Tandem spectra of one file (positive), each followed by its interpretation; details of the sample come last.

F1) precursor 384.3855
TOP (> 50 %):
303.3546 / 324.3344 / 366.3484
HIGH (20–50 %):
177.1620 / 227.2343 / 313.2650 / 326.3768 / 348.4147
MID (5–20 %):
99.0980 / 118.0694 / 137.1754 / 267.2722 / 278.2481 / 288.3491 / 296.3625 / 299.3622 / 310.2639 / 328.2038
Best ion formula, uncertain: C24H50NO2+. Much of the strong signal is not assigned to this ion. Observed at 13.0 min.

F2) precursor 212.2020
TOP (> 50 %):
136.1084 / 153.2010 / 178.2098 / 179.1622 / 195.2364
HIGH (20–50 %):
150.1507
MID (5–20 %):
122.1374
Best ion formula, uncertain: C13H26NO+. Much of the strong signal is not assigned to this ion. Observed at 13.0 min.

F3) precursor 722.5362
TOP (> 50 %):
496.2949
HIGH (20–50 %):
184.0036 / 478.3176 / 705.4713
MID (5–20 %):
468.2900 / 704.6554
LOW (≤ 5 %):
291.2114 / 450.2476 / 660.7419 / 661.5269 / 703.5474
Best ion formula, uncertain: C38H77NO9P+. A better scan would help confirm this. Much of the strong signal is not assigned to this ion. Observed at 13.2 min.

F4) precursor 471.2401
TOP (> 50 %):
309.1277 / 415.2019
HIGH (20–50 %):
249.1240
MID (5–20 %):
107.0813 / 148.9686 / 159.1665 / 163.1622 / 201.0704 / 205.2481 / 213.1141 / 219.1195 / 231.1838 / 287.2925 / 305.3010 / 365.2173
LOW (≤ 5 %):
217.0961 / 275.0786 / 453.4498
Composition C27H35O7+; not identified further. A better scan would help confirm this. Much of the strong signal is not assigned to this ion. Observed at 13.2 min.

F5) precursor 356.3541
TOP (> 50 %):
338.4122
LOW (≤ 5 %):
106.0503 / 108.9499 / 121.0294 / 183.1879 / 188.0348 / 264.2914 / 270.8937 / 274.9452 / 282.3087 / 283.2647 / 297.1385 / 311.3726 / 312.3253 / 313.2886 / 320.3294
Best ion formula, uncertain: C22H46NO2+. Much of the strong signal is not assigned to this ion. Observed at 13.4 min.

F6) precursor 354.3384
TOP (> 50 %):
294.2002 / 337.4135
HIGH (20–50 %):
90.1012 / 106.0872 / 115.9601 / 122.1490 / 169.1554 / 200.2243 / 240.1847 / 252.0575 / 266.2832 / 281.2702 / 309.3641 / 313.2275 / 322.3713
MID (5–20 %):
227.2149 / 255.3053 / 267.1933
Best ion formula, uncertain: C22H44NO2+. A better scan would help confirm this. Much of the strong signal is not assigned to this ion. Observed at 13.4 min.

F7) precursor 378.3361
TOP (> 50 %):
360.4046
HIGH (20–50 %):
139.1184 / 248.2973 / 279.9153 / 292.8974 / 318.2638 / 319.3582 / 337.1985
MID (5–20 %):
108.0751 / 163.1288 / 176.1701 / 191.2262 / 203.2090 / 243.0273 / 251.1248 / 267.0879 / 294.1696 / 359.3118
Composition C22H45NNaO2+; not identified further. This ion alone may not settle the call. Much of the strong signal is not assigned to this ion. Observed at 13.4 min.

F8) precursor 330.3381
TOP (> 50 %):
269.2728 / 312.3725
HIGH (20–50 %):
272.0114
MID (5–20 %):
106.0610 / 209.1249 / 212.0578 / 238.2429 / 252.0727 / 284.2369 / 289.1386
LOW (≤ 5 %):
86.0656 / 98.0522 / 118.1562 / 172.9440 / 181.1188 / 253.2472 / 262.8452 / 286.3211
Best ion formula, uncertain: C20H44NO2+. Much of the strong signal is not assigned to this ion. Observed at 13.4 min.

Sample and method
Organism: Homo sapiens
Instrument: LTQ Orbitrap Velos
Preparation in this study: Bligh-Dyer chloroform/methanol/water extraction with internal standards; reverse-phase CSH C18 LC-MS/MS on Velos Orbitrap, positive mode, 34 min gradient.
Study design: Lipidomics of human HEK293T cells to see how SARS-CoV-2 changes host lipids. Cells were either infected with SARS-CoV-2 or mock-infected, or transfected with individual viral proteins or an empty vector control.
Strain: HEK293T
Treatment: viral protein orf7b plasmid
Time: 48 h
Material: cells
Study: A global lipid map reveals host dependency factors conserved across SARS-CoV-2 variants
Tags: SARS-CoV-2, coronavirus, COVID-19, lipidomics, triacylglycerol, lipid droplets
